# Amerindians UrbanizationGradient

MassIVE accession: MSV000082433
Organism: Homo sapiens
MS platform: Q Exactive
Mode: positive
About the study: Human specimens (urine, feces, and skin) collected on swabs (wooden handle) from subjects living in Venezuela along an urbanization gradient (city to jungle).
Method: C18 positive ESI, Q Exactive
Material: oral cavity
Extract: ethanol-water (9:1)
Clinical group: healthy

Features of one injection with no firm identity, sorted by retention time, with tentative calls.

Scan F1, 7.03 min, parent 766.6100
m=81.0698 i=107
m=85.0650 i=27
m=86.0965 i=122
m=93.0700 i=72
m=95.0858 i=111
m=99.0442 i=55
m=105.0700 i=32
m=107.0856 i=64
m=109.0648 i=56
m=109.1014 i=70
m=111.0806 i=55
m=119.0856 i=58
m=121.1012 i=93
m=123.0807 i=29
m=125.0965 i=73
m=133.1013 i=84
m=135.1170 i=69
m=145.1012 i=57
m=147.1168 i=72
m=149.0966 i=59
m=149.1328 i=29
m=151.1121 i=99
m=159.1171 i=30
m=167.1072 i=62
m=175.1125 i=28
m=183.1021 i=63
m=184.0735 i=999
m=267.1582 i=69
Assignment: Ion formula probably C45H85NO6P+. This ion alone may not settle the call. (p = 0.63)

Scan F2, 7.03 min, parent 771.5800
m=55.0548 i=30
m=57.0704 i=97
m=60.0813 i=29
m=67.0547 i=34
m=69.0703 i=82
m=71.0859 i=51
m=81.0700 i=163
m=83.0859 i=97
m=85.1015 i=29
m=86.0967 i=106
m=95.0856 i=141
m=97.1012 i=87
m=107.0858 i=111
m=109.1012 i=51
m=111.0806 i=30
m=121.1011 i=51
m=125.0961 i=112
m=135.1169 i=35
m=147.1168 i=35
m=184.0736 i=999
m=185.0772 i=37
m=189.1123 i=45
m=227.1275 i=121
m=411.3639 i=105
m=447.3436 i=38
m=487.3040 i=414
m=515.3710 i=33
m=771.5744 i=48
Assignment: Small ions: 107.0858 C8H11+, 95.0856 C7H11+, 81.0700 C6H9+. No confident formula. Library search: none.

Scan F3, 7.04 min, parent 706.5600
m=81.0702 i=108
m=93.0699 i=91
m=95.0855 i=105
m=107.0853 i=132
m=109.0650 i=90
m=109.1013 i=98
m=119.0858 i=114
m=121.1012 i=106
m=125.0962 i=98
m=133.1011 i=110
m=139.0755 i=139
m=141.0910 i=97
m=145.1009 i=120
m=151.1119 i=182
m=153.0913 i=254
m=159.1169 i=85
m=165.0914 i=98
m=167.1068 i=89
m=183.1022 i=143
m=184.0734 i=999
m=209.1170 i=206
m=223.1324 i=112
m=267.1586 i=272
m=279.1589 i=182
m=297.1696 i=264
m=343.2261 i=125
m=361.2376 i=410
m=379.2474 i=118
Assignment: Small ions: 151.1119 C10H15O+, 145.1009 C11H13+, 107.0853 C8H11+. No confident formula. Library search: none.

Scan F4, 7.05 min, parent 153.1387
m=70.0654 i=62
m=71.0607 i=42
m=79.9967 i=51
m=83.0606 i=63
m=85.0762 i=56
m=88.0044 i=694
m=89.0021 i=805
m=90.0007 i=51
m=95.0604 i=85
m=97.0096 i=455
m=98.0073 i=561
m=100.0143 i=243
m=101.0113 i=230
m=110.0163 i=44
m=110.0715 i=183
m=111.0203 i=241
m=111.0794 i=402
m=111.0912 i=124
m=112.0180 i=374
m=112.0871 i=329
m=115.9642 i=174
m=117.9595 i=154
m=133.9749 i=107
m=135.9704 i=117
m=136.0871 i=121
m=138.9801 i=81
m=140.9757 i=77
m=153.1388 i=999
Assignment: Neutral losses: C3H6 to 111.0912. The ion is C9H17N2+. This ion alone may not settle the call. Some main peaks are unassigned, so the spectrum may be mixed.

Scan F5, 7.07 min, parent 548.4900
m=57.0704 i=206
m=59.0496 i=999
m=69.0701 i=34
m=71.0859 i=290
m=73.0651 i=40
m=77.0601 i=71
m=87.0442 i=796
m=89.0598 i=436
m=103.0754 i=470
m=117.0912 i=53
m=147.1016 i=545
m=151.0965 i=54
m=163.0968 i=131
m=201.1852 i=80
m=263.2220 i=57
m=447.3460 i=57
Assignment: Small ions: 147.1016 C7H15O3+, 87.0442 C4H7O2+, 59.0496 C3H7O+. Formula candidates: C31H66NO6+ (score 0.20, explains 97%). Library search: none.

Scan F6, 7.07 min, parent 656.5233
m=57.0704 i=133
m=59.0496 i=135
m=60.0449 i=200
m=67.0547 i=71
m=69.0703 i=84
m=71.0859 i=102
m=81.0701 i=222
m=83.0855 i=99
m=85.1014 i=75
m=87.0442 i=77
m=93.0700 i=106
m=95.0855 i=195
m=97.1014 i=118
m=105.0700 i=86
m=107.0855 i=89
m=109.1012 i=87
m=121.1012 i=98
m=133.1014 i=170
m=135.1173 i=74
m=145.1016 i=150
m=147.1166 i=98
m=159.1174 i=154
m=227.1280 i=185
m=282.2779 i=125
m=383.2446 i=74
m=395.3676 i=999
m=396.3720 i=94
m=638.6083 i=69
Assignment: Small ions: 95.0855 C7H11+, 81.0701 C6H9+, 60.0449 C2H6NO+. Formula candidates: C41H70NO5+ (score 0.77, explains 92%). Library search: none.

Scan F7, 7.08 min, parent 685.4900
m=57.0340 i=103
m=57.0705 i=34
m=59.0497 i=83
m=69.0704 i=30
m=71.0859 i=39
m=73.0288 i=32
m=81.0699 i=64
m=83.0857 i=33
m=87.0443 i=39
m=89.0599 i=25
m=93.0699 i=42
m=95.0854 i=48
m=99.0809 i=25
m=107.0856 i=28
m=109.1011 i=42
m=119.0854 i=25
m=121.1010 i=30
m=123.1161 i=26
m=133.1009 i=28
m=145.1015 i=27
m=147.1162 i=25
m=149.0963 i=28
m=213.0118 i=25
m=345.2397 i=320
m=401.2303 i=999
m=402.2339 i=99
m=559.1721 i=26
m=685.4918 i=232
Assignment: Small ions: 81.0699 C6H9+, 59.0497 C3H7O+, 57.0340 C3H5O+. Formula candidates: C39H65N4O6+ (score 0.09, explains 94%). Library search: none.

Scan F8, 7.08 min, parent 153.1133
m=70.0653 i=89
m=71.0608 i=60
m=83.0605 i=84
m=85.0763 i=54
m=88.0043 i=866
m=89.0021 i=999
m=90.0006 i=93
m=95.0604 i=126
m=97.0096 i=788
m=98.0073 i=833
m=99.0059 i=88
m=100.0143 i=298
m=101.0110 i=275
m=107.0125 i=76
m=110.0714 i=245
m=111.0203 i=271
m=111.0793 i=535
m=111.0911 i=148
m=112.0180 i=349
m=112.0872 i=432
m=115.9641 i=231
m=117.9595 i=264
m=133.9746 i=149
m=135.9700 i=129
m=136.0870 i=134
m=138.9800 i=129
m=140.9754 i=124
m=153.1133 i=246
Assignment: Neutral losses: NH3 to 136.0870. Ion formula probably C7H13N4+. Some main peaks are unassigned, so the spectrum may be mixed.

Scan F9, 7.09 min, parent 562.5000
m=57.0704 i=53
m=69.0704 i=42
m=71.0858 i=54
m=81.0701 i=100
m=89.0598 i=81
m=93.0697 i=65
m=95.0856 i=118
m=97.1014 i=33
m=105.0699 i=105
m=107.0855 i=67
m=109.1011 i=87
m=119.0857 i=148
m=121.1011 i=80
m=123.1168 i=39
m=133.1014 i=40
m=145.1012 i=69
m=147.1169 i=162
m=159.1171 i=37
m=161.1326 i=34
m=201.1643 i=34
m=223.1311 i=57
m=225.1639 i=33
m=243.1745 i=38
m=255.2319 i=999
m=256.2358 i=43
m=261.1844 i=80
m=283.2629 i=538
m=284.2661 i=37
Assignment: Small ions: 147.1169 C11H15+, 119.0857 C9H11+, 95.0856 C7H11+. No confident formula. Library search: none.

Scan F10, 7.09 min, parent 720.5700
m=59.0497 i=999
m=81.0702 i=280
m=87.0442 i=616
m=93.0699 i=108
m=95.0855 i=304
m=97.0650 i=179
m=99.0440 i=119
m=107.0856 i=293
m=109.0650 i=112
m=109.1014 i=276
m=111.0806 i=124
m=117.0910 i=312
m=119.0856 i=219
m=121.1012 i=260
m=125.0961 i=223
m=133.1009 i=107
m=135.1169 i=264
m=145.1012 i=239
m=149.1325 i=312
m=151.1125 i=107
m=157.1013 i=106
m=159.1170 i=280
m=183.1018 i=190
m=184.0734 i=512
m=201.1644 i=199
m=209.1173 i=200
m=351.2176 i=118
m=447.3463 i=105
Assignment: Small ions: 149.1325 C11H17+, 87.0442 C4H7O2+, 59.0497 C3H7O+. Formula candidates: C43H79NO5P+ (score 0.17, explains 100%). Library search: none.

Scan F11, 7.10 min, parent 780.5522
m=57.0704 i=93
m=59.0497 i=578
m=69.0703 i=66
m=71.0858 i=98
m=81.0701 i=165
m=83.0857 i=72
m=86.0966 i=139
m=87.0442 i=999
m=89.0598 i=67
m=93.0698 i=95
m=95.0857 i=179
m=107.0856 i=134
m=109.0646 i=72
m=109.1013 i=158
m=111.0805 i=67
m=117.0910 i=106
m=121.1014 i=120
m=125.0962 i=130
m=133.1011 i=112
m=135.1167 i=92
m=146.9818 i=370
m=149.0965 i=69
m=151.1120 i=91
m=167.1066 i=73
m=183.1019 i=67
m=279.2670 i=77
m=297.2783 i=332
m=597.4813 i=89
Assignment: Ion formula probably C42H80NNaO8P+. (p = 0.88)

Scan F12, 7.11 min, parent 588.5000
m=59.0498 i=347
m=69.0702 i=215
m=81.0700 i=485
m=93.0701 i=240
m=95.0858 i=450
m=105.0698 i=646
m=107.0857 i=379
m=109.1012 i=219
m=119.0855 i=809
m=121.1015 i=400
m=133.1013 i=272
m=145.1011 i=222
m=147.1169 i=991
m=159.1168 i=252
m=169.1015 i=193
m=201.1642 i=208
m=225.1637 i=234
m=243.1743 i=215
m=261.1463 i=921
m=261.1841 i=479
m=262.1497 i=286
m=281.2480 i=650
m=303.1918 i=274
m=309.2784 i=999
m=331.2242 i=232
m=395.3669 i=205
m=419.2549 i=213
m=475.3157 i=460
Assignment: Small ions: 147.1169 C11H15+, 119.0855 C9H11+, 105.0698 C8H9+. No confident formula. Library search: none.

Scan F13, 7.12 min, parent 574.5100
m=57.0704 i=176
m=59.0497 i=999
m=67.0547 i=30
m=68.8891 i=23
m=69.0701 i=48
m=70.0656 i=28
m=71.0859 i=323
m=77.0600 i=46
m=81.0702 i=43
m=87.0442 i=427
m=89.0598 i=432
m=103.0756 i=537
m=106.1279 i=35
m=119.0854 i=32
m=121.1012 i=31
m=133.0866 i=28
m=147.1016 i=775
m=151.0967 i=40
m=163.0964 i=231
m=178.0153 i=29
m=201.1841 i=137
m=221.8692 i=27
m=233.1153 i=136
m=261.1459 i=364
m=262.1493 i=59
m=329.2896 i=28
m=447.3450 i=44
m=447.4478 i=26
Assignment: Small ions: 147.1016 C7H15O3+, 103.0756 C5H11O2+, 59.0497 C3H7O+. No confident formula. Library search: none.

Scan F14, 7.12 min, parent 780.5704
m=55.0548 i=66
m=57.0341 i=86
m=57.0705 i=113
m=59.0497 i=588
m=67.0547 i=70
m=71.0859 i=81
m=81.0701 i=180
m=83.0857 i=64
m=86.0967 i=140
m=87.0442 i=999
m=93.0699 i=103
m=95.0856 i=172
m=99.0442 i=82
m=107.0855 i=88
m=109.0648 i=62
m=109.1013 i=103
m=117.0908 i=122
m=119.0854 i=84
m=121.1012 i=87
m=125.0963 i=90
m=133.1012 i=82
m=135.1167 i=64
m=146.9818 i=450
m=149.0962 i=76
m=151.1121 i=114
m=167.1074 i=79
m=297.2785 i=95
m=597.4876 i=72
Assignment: Small ions: 87.0442 C4H7O2+, 81.0701 C6H9+, 59.0497 C3H7O+. No confident formula. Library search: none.

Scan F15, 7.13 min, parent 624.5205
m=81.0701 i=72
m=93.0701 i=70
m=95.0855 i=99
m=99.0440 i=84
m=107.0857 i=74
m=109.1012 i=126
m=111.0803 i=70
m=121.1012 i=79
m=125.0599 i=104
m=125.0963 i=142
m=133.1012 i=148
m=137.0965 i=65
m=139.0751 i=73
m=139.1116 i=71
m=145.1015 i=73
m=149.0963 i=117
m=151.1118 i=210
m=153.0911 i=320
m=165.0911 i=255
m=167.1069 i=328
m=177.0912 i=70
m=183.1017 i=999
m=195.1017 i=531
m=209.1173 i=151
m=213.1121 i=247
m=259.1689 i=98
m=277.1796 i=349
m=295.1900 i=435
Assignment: Ion formula probably C37H70NO6+. (p = 0.52)
